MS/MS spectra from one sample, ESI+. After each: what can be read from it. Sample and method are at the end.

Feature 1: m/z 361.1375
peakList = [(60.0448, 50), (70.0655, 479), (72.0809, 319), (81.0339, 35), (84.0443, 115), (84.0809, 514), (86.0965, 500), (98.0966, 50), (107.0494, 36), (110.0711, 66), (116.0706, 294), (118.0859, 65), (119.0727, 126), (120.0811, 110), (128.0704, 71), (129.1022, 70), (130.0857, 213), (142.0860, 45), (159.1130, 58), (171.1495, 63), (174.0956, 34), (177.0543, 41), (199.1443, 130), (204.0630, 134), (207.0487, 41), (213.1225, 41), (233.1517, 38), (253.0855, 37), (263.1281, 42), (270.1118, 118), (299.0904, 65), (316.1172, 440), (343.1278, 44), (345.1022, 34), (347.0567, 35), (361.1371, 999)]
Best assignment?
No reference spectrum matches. Ranked ion formulas (unconfirmed): C18H21N2O6+, score 0.20. Losses from the precursor: CH3NO to 316.1172. Fragments with one fitting formula: 86.0965 C5H12N+, 84.0809 C5H10N+, 70.0655 C4H8N+. Commonly read as 86.0965 (leucine or isoleucine immonium), 84.0809 (lysine or pipecolate immonium), 70.0655 (proline immonium), though other structures fit. tR 98 s.

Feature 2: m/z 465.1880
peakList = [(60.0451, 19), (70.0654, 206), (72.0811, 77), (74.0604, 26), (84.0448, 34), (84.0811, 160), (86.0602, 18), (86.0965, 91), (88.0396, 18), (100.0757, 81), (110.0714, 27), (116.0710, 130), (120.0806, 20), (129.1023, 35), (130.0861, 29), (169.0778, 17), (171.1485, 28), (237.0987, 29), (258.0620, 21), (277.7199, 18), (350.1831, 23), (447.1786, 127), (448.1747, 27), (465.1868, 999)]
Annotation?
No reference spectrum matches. Ranked ion formulas (unconfirmed): C22H29N2O9+, score 0.26; C23H33N2O4S2+, score 0.11. Losses from the precursor: H2O to 447.1786. Fragments with one fitting formula: 116.0710 C5H10NO2+, 84.0811 C5H10N+, 70.0654 C4H8N+. Commonly read as 84.0811 (lysine or pipecolate immonium), 70.0654 (proline immonium), though other structures fit. tR 98 s.

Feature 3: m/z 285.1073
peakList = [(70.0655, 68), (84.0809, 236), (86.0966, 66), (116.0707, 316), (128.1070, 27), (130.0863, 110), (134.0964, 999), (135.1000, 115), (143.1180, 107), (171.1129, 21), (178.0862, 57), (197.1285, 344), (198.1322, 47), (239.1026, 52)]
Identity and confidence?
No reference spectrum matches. Ranked ion formulas (unconfirmed): C12H17N2O6+, score 0.80. If right, neutral C12H16N2O6, [M+H]+. Under C12H17N2O6+: peaks explained: 197.1285 C10H17N2O2+, 134.0964 C9H12N+, 116.0707 C5H10NO2+, 84.0809 C5H10N+. tR 98 s.

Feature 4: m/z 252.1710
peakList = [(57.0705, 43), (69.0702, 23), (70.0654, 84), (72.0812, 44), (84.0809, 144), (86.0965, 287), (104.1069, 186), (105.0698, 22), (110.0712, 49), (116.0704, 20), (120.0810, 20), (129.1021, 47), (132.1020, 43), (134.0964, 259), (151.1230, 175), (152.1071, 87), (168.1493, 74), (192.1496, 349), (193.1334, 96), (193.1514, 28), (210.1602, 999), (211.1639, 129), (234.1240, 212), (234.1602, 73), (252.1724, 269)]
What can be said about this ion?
Ion C13H22N3O2+, likely [M+H]+ of C13H21N3O2; structure open. This scan alone may not settle the call. Estimated probability 0.72. tR 98 s.

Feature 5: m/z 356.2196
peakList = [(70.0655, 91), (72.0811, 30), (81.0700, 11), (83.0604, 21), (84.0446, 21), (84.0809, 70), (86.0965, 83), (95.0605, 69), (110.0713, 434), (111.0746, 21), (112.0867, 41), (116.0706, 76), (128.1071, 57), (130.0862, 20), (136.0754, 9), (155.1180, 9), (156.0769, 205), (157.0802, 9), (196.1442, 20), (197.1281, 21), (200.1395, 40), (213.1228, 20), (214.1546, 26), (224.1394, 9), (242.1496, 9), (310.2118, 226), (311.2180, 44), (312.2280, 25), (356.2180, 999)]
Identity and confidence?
Fragment formulas: 310.2118 C16H28N3O3+, 156.0769 C6H10N3O2+, 116.0706 C5H10NO2+, 110.0713 C5H8N3+, 86.0965 C5H12N+, 70.0655 C4H8N+. Ion C17H30N3O5+, likely [M+H]+ of C17H29N3O5; structure open. Class: Carboxylic acids and derivatives. Estimated probability 0.83. tR 99 s.

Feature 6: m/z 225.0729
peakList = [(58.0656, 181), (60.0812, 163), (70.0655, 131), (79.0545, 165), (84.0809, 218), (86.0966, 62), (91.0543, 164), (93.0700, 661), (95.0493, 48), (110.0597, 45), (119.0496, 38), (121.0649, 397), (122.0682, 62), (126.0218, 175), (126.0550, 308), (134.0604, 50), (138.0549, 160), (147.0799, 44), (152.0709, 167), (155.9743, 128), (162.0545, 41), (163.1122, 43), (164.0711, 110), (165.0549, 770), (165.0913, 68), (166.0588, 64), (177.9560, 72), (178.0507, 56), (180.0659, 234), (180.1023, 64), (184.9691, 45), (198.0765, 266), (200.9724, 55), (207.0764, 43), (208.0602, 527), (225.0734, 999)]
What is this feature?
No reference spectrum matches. Formula: undetermined. Fragments with one fitting formula: 93.0700 C7H9+, 79.0545 C6H7+. tR 99 s.

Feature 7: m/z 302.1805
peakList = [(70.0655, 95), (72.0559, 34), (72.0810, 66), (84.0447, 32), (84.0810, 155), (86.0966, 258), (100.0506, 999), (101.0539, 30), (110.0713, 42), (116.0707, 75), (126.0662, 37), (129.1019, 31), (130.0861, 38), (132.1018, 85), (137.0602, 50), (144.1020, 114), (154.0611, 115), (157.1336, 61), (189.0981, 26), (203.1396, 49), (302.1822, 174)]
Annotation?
Fragment formulas: 100.0506 C3H6N3O+, 86.0966 C5H12N+, 84.0810 C5H10N+. Best ion formula, uncertain: C12H24N5O4+. Estimated probability 0.50. tR 99 s.

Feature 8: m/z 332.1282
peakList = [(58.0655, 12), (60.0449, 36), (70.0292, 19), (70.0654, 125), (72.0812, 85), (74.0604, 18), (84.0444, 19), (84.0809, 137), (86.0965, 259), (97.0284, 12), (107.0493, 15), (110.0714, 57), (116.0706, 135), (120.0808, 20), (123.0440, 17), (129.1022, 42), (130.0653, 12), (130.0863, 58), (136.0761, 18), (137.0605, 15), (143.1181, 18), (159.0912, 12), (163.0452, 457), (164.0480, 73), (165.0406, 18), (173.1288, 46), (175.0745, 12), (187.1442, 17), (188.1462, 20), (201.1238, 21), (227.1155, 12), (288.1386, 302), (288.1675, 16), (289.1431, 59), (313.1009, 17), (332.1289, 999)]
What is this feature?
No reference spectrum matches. Formula: undetermined. Losses from the precursor: CO2 to 288.1386. Fragments with one fitting formula: 116.0706 C5H10NO2+, 86.0965 C5H12N+, 84.0809 C5H10N+. Commonly read as 86.0965 (leucine or isoleucine immonium), 84.0809 (lysine or pipecolate immonium), though other structures fit. tR 100 s.

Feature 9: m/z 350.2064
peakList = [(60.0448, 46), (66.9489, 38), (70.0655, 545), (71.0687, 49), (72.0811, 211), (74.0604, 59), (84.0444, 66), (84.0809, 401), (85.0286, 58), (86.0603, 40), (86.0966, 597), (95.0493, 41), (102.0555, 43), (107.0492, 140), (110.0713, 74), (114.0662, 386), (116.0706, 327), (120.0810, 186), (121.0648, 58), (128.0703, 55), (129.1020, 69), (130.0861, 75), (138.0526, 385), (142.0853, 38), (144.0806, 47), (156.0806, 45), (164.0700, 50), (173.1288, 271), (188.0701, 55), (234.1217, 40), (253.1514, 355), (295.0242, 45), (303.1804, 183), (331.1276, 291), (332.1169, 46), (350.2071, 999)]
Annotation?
Ion C16H29N3NaO4+, likely [M+Na]+ of C16H29N3O4; structure open. This ion alone may not settle the call. Estimated probability 0.76. tR 100 s.

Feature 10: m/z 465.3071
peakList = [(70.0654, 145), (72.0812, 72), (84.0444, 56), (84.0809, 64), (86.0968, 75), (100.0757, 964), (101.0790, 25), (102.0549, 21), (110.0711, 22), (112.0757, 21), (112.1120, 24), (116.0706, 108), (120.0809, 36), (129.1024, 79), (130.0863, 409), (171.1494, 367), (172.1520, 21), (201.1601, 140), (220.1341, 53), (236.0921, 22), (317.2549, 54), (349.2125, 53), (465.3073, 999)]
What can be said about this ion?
Assigned ions: 171.1494 C9H19N2O+, 130.0863 C6H12NO2+, 100.0757 C5H10NO+, 70.0654 C4H8N+. Ion C24H41N4O5+, likely [M+H]+ of C24H40N4O5; structure open. Estimated probability 0.76. tR 101 s.
Possible structures for C24H40N4O5 [M+H]+ (probability): 11% CC(=O)NCCCNCCCCN(CCCNC(=O)C(C)O)C(=O)CCc1ccc(O)cc1 (in silico); 89% none of these

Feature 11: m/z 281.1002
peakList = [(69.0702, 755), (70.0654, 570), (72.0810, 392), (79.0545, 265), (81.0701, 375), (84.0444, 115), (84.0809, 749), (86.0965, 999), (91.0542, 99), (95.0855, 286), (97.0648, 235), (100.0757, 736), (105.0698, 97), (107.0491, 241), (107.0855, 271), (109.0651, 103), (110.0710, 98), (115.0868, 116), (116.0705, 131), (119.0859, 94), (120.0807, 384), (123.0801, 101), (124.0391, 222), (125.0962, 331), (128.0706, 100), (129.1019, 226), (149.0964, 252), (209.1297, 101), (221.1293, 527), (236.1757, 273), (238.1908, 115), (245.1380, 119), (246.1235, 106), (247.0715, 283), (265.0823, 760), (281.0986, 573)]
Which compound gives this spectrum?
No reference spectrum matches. Formula: undetermined. Fragments with one fitting formula: 86.0965 C5H12N+, 84.0809 C5H10N+, 69.0702 C5H9+. Commonly read as 86.0965 (leucine or isoleucine immonium), 84.0809 (lysine or pipecolate immonium), though other structures fit. tR 101 s.

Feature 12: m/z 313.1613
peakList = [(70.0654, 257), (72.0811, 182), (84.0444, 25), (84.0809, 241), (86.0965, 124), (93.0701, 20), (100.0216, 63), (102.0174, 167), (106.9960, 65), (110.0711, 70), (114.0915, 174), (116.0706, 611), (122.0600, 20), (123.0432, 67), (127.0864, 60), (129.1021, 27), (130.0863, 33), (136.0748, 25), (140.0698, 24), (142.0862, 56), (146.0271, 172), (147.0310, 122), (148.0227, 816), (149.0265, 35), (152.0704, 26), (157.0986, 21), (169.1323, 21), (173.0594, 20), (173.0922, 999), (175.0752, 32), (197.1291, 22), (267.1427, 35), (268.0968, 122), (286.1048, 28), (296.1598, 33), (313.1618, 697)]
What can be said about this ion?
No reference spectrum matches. Formula: undetermined. Fragments with one fitting formula: 116.0706 C5H10NO2+, 84.0809 C5H10N+, 70.0654 C4H8N+. Commonly read as 84.0809 (lysine or pipecolate immonium), 70.0654 (proline immonium), though other structures fit. tR 101 s.

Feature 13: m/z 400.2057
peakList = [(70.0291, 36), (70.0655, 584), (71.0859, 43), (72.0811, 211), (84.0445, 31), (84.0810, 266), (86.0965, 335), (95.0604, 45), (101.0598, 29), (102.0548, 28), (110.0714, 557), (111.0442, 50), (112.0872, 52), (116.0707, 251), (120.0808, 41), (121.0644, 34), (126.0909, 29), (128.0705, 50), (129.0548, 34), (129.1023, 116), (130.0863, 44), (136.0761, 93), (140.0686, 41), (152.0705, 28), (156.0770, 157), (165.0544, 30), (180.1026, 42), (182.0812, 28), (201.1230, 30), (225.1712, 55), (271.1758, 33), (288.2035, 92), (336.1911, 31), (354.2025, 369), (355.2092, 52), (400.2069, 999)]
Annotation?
Best ion formula, uncertain: C18H30N3O7+. This ion alone may not settle the call. Estimated probability 0.64. tR 102 s.

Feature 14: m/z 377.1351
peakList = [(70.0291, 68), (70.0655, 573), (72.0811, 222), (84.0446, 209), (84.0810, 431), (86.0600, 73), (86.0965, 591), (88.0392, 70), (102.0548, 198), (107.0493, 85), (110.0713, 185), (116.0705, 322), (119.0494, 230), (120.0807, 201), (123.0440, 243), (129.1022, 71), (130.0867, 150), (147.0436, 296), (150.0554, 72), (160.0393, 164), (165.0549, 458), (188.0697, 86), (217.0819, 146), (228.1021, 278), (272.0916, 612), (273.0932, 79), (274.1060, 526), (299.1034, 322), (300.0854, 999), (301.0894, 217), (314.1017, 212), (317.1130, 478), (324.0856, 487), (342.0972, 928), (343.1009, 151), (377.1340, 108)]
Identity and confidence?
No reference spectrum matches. Ranked ion formulas (unconfirmed): C18H21N2O7+, score 0.17. Losses from the precursor: H2O + NH3 to 342.0972, C2H4O2 to 317.1130. Fragments with one fitting formula: 86.0965 C5H12N+, 84.0810 C5H10N+, 70.0655 C4H8N+. Commonly read as 86.0965 (leucine or isoleucine immonium), 84.0810 (lysine or pipecolate immonium), 70.0655 (proline immonium), though other structures fit. tR 102 s.

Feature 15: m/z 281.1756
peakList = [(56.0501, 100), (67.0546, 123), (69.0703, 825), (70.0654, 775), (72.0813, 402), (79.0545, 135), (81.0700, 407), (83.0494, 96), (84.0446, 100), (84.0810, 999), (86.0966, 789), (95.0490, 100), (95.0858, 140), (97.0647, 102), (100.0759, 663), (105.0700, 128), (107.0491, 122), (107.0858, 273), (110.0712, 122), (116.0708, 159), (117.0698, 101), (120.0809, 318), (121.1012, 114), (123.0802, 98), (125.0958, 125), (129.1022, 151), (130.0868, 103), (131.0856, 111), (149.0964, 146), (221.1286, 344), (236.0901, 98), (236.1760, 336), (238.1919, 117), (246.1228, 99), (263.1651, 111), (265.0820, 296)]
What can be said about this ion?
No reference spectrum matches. Ranked ion formulas (unconfirmed): C17H21N4+, score 0.14. Losses from the precursor: H2O to 263.1651. Fragments with one fitting formula: 86.0966 C5H12N+, 84.0810 C5H10N+, 69.0703 C5H9+. Commonly read as 86.0966 (leucine or isoleucine immonium), 84.0810 (lysine or pipecolate immonium), though other structures fit. tR 102 s.

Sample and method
Sample origin: Mus musculus
Acquired on: Q Exactive
Study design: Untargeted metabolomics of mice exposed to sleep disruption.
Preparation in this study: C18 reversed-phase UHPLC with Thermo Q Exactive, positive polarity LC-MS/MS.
Strain: C57BL/6N
Treatment: sleep disruption (group not specified)
Method: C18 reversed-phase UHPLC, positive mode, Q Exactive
Project: ONR MouseStudy
